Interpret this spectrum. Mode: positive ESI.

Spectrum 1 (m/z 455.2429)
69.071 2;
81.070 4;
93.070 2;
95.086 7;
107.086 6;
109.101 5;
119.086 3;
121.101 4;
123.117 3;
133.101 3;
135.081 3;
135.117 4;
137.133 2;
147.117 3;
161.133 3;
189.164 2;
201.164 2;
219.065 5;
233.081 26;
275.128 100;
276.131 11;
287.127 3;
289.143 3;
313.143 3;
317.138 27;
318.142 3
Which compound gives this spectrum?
Low-mass fragments fit 107.086 C8H11+, 95.086 C7H11+. No formula scored well. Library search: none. RT = 6.8 min

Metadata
Species: Euphorbiaceae
Acquired on: Q-Exactive Plus
Preparation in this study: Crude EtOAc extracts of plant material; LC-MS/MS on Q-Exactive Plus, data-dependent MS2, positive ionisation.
Material: plant crude extract
Method: Q-Exactive Plus, ddMS2, positive mode
Extract: ethyl acetate
Setting: New Caledonia
Dataset: New Caledonian Euphorbiaceae part2
